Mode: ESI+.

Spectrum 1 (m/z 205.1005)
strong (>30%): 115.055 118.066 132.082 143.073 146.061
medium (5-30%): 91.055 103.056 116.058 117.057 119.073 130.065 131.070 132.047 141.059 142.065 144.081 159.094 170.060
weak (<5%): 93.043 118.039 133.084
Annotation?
Mass differences fit CH2O2 to 159.094. Likely formula C11H12N2O2 ([M+H]+, ion C11H13N2O2+). Likely class: Indoles and derivatives. Estimated probability 0.85. Eluted at 13.4 min.
Possible structures for C11H12N2O2 [M+H]+ (probability): 0.15 Tryptophan, NC(Cc1c[nH]c2ccccc12)C(=O)O; 0.85 something else

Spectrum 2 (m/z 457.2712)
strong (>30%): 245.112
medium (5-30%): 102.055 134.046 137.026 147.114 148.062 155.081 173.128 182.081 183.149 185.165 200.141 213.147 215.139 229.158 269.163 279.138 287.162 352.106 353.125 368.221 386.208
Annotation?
Tentative formulas, best first: C26H37N2O5+ 0.11. Eluted at 15.0 min.

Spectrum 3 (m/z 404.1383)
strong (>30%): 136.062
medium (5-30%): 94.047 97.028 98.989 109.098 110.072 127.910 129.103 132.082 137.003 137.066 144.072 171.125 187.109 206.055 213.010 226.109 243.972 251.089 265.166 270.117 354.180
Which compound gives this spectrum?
Unassigned. Eluted at 16.1 min.

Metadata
Species: Pseudomonas aeruginosa
Acquired on: maXis
Preparation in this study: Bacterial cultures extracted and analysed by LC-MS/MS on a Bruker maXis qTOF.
Sample metadata: strain: PAO1 phzF2 transposon mutant; genotype: phzF2 transposon insertion mutant
Title: Paeruginosa PAO1 - PhzF2 metabolomics
